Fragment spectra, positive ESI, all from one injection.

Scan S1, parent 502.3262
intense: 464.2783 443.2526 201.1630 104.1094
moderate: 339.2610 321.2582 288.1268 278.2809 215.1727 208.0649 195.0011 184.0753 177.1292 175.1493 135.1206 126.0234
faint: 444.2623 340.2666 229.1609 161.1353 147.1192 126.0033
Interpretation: Ion formula probably C24H50NNaO6P+. A better scan would help confirm this. Observed at 5.8 min.

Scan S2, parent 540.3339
intense: 504.3156 [C29H46NO4S+] 459.3384 457.3218 441.3315 [C29H45O3+] 379.2968 [C27H39O+] 201.1644 [C15H21+]
moderate: 538.2627 460.3436 458.3255 442.3338 439.3211 257.2294 [C16H33S+] 255.2067 248.0948 [C10H18NO4S+] 246.0874 215.1807 213.1639 [C16H21+] 199.1509 [C12H23S+] 171.1167 [C13H15+] 126.0209 [C2H8NO3S+] 121.0639 [C8H9O+] 119.0863 [C9H11+]
Interpretation: Ion formula probably C29H50NO6S+. (p = 0.62). Observed at 5.3 min.

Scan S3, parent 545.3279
intense: 464.2802 [C26H42NO4S+]
moderate: 492.3115 465.2869 339.2659 215.1804 208.0664 201.1643 [C15H21+] 161.1355 [C9H21S+] 126.0239
faint: 466.2764 [C25H40NO7+] 367.2976 321.2568 302.1459 243.2123 234.0808 [C9H16NO4S+] 202.1667 189.1608 [C9H21N2O2+] 175.1539 163.1494 [C12H19+] 159.1162 [C12H15+] 149.1345 147.1160 [C11H15+]
Interpretation: Ion C27H49N2O7S+, likely [M+NH4]+ of C27H45NO7S; structure open. A better scan would help confirm this. (p = 0.81). Observed at 5.2 min.
Structure candidates for C27H45NO7S [M+NH4]+, most likely first: CC(CCC(=O)NCCS(=O)(=O)O)C1CCC2C3C(O)CC4CC(OC=O)CCC4(C)C3CCC12C (in silico): 7%; CC(CCC(=O)NCCS(=O)(=O)O)C1CCC2C3C(OC=O)CC4CC(O)CCC4(C)C3CCC12C (in silico): 5%; not listed: 88%

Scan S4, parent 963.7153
intense: 482.3584
moderate: 483.3619 104.1091
faint: 963.7124 [C48H105N2O12P2+ precursor] 504.3345 484.3619 [C27H50NO6+] 184.0746
Interpretation: Ion formula probably C48H105N2O12P2+. Class: Glycerophospholipids. (p = 0.89). Observed at 6.0 min.

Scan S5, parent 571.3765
intense: 518.3294 [C30H48NO4S+]
moderate: 520.3288 519.3310 393.3137 337.2866 [C20H37N2O2+] 283.2403 262.1103 [C11H20NO4S+] 255.2103 [C19H27+] 215.1790 [C16H23+] 201.1646 [C15H21+]
faint: 394.3180 365.3239 [C24H45S+] 338.2913 297.2579 264.1268 [C11H22NO4S+] 257.2261 [C19H29+] 213.1649 189.1644 [C14H21+] 187.1491 [C14H19+] 175.1477 [C13H19+] 161.1336 [C12H17+] 126.0228 [C2H8NO3S+]
Interpretation: Ion C30H55N2O6S+, likely [M+NH4]+ of C30H51NO6S; structure open. Class: Steroids and steroid derivatives. (p = 0.78). Observed at 5.4 min.

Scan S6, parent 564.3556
intense: 413.3415 [C25H49O2S+] 395.3291
moderate: 431.3512 [C25H51O3S+] 414.3413 [C24H48NO2S+] 396.3302 377.3168 123.1189
faint: 493.2847 [C24H45O8S+] 476.2906 475.2784 378.3218 327.2672 325.2489 271.2060 269.2279 255.2103 [C19H27+] 253.1951 [C19H25+] 215.1806 213.1657 [C13H25S+] 161.1309 [C12H17+] 147.1193 [C8H19S+] 141.1269 [C9H17O+]
Interpretation: Ion formula C28H54NO8S+; adduct and structure open. Class: Steroids and steroid derivatives. (p = 0.94). Observed at 5.1 min.

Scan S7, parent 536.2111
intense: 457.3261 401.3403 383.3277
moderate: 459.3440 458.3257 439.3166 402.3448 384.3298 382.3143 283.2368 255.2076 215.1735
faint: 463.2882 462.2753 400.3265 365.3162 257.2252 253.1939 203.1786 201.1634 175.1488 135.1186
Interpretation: Ion formula probably C26H34NO11+. Another ion of the same compound would help confirm this. Some main peaks are unassigned, so the spectrum may be mixed. Observed at 5.3 min.

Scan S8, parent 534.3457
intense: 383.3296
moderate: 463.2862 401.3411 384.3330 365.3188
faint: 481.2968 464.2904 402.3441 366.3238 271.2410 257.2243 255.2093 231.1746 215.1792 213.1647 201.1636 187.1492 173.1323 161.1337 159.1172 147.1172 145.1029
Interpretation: Ion formula probably C27H52NO7S+. Observed at 5.4 min.

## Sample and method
Source given for the study: animalia
Mass spectrometer: maXis
Preparation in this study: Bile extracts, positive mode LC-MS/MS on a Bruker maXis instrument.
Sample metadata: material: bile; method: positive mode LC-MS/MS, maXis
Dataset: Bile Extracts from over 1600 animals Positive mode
